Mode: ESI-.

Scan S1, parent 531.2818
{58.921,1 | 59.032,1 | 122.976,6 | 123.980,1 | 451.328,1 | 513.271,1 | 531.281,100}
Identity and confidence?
Likely formula C26H45NO8S ([M-H]-, ion C26H44NO8S-). Class: Steroids and steroid derivatives. What was isolated is the M+1 isotope of that ion. Estimated probability 0.70. RT 249 s. Energy setting: 30.

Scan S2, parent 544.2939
{96.960,1 HO4S- | 464.300,8 C26H42NO6- | 465.304,1 | 544.294,100 C27H46NO8S- (precursor)}
What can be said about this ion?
Best ion formula, uncertain: C27H46NO8S-. This ion alone may not settle the call. Estimated probability 0.75. RT 250 s. Energy setting: 30.

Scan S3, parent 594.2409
{514.282,100 C26H44NO7S- | 515.286,5}
What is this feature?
Likely formula C26H45NO10S2 ([M-H]-, ion C26H44NO10S2-). Class: Steroids and steroid derivatives. Estimated probability 0.89. RT 251 s. Energy setting: 30.
Ranked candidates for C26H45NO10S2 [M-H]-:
CC(CCC(=O)NCCS(=O)(=O)O)C1CCC2C3C(OS(=O)(=O)O)CC4CC(O)CCC4(C)C3CC(O)C12C 0.12
CC(CCC(=O)NCCS(=O)(=O)O)C1CCC2C3C(OS(=O)(=O)O)C(O)C4CC(O)CCC4(C)C3CCC12C 0.10
3-Sulfocholyltaurine, CC(CCC(=O)NCCS(=O)(=O)O)C1CCC2C3C(O)CC4CC(OS(=O)(=O)O)CCC4(C)C3CC(O)C12C 0.10
not listed 0.68

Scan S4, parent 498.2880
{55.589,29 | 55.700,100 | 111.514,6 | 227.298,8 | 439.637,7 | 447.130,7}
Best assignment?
Best ion formula, uncertain: C26H44NO6S-. This scan alone may not settle the call. Some main peaks are unassigned, so the spectrum may be mixed. RT 251 s. Energy setting: 30.

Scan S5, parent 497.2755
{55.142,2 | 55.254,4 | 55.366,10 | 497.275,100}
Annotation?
Best ion formula, uncertain: C26H41O9-. This ion alone may not settle the call. RT 252 s. Energy setting: 30.

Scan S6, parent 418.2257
{63.962,42 | 64.970,6 HO2S- | 79.957,34 | 80.965,11 HO3S- | 104.976,1 | 109.945,1 | 124.008,2 C2H6NO3S- | 226.180,2 C13H24NO2- | 290.142,6 C13H24NO4S- | 336.254,3 C20H34NO3- | 384.665,1 | 400.213,10 | 418.227,100 C20H36NO6S- (precursor)}
What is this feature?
Likely formula C20H37NO6S ([M-H]-, ion C20H36NO6S-). Estimated probability 0.86. RT 253 s. Energy setting: 30.

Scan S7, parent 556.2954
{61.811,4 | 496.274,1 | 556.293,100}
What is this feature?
Best ion formula, uncertain: C28H46NO8S-. This scan alone may not settle the call. RT 253 s. Energy setting: 30.

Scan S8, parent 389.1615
{80.965,100 HO3S- | 151.113,3 | 165.128,6 C11H17O- | 171.103,3 | 181.123,7 C11H17O2- | 191.107,3 | 197.118,3 | 199.135,4 | 209.118,70 C12H17O3- | 211.134,6 C12H19O3- | 227.128,8 C12H19O4- | 245.191,8 C17H25O- | 289.180,45 C18H25O3- | 291.196,7 C18H27O3- | 307.191,36 C18H27O4- | 309.208,3 | 325.202,3 | 389.164,34 C18H29O7S- (precursor)}
Annotation?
Best ion formula, uncertain: C18H29O7S-. This ion alone may not settle the call. Estimated probability 0.69. RT 259 s. Energy setting: 30.

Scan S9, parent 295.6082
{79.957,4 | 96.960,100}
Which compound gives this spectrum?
Likely inorganic or metal-containing ion. Estimated probability 0.80. RT 262 s. Energy setting: 30.

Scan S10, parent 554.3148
{124.007,1 C2H6NO3S- | 391.283,1 C24H39O4- | 392.287,1 | 514.283,2 C26H44NO7S- | 554.314,100 C29H48NO7S- (precursor)}
What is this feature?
Likely formula C29H49NO7S ([M-H]-, ion C29H48NO7S-). This scan alone may not settle the call. Estimated probability 0.77. RT 263 s. Energy setting: 30.

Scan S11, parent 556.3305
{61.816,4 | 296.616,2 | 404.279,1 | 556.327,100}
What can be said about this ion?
Best ion formula, uncertain: C29H50NO7S-. This ion alone may not settle the call. RT 263 s. Energy setting: 30.

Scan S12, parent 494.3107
{54.915,1 | 54.919,6 | 54.921,1 | 54.925,6 | 74.025,1 C2H4NO2- | 104.035,5 C3H6NO3- | 297.118,1 | 407.278,1 | 432.311,6 C26H42NO4- | 464.301,30 C26H42NO6- | 465.306,2 | 476.301,2 C27H42NO6- | 494.313,100 C27H44NO7- (precursor)}
Best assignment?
[M-H]- of C27H45NO7; probably Ser-CA, CC(CCC(=O)NC(CO)C(=O)O)C1CCC2C3C(O)CC4CC(O)CCC4(C)C3CC(O)C12C or a near isomer. Class: Steroids and steroid derivatives. Estimated probability 0.88. RT 264 s. Energy setting: 30.

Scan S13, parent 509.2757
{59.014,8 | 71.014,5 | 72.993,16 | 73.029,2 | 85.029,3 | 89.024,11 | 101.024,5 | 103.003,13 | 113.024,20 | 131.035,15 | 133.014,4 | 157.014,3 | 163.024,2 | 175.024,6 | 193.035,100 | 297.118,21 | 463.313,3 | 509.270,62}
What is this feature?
By mass alone: 131.035 C5H7O4-, 113.024 C5H5O3-, 103.003 C3H3O4-, 101.024 C4H5O3-, 89.024 C3H5O3-, 72.993 C2HO3-, 71.014 C3H3O2-, 59.014 C2H3O2-. Ranked ion formulas (unconfirmed): C27H41O9- 0.32. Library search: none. RT 264 s. Energy setting: 30.

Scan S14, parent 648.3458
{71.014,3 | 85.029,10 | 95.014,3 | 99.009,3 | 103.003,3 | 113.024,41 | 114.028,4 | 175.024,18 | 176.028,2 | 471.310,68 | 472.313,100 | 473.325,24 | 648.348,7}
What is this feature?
Likely formula C35H52O11 ([M-H]-, ion C35H51O11-). What was isolated is the M+1 isotope of that ion. Estimated probability 0.79. RT 264 s. Energy setting: 30.

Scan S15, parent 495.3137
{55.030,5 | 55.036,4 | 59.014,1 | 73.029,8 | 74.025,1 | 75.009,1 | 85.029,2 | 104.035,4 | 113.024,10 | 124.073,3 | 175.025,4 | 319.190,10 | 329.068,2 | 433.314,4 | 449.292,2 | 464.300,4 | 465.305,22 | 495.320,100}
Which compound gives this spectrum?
Ion formula C27H44NO7-; adduct and structure open. Class: Steroids and steroid derivatives. What was isolated is the M+1 isotope of that ion. Estimated probability 0.95. The spectrum may be mixed. RT 265 s. Energy setting: 30.

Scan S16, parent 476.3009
{52.920,1 | 52.923,4 | 88.040,7 C3H6NO2- | 476.301,100 C27H42NO6- (precursor)}
What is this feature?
Likely formula C27H43NO6 ([M-H]-, ion C27H42NO6-). Class: Steroids and steroid derivatives. Estimated probability 0.82. RT 265 s. Energy setting: 30.
Ranked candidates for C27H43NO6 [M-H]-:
CC(NC(=O)CCC(C)C1CCC2C3C(O)CC4CC(O)CCC4(C)C3CC(=O)C12C)C(=O)O (in silico) 0.09
CC(CCC(=O)N(C)CC(=O)O)C1CCC2C3C(O)CC4CC(=O)CCC4(C)C3CC(O)C12C (in silico) 0.03
CC(NC(=O)CCC(C)C1CCC2C3C(=O)C(O)C4CC(O)CCC4(C)C3CCC12C)C(=O)O (in silico) 0.03
not listed 0.85

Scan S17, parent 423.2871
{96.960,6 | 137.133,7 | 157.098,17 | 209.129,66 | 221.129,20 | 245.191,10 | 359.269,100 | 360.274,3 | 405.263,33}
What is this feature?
By mass alone: 157.098 C7H13N2O2-, 137.133 C10H17-. No confident formula. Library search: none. RT 267 s. Energy setting: 30.

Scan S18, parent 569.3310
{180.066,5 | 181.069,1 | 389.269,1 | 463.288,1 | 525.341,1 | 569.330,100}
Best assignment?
Likely formula C33H47NO7 ([M-H]-, ion C33H46NO7-). Class: Steroids and steroid derivatives. What was isolated is the M+1 isotope of that ion. Estimated probability 0.80. RT 267 s. Energy setting: 30.

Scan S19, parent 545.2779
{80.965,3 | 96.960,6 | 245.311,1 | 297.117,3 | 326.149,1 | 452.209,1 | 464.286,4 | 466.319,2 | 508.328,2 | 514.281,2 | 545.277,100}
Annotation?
Ion formula C27H45O9S-; adduct and structure open. This scan alone may not settle the call. RT 269 s. Energy setting: 30.

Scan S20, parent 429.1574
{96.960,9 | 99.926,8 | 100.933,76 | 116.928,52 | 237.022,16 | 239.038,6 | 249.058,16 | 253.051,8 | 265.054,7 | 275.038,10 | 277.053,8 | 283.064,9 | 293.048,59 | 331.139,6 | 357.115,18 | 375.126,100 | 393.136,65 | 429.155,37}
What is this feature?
Mass differences fit 2 H2O to 393.136, 3 H2O to 375.126. No confident formula. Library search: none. RT 270 s. Energy setting: 30.

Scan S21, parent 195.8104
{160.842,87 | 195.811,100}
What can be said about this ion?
Likely inorganic or metal-containing ion. Estimated probability 0.80. RT 270 s. Energy setting: 30.

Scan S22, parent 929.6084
{464.300,100 C26H42NO6- | 465.303,5}
What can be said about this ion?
Best ion formula, uncertain: C52H85N2O12-. This ion alone may not settle the call. Estimated probability 0.89. RT 272 s. Energy setting: 30.

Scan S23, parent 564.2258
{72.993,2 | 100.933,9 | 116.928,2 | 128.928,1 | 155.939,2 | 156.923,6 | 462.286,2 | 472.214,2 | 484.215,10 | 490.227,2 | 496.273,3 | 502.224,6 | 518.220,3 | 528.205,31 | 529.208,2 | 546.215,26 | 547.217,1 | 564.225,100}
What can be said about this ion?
Mass differences fit H2O to 546.215, 2 H2O to 528.205, CH2O2 to 518.220. By mass alone: 72.993 C2HO3-. Ranked ion formulas (unconfirmed): C28H38NO9S- 0.27; C31H35ClN3O5- 0.17. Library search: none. RT 272 s. Energy setting: 30.

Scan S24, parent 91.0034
{44.998,100 CHO2-}
Identity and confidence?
Ion formula C2H3O4-; adduct and structure open. This scan alone may not settle the call. Estimated probability 0.92. RT 272 s. Energy setting: 30.

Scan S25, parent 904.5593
{407.279,3 | 495.335,2 | 496.272,100 C26H42NO6S- | 497.275,8}
Annotation?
Best ion formula, uncertain: C50H82NO11S-. Class: Steroids and steroid derivatives. Estimated probability 0.60. RT 273 s. Energy setting: 30.
Ranked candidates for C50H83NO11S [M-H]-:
CC(CCC(=O)OC1CCC2(C)C(C1)CC(O)C1C2CC(O)C2(C)C(C(C)CCC(=O)NCCS(=O)(=O)O)CCC12)C1CCC2C3C(O)CC4CC(O)CCC4(C)C3CC(O)C12C 0.18
CC(CCC(=O)NCCS(=O)(=O)OC1CCC2(C)C(C1)CC(O)C1C2CC(O)C2(C)C(C(C)CCC(=O)O)CCC12)C1CCC2C3C(O)CC4CC(O)CCC4(C)C3CC(O)C12C 0.06
not listed 0.76

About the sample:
Sample origin: Mus musculus
MS platform: Thermo Orbitrap Exploris 120
This injection: extract: 80% methanol-water; dose: 24 mg/kg; material: ileal contents; time: 8 weeks; treatment: sodium fluoride (gavage); strain: C57BL/6J
Data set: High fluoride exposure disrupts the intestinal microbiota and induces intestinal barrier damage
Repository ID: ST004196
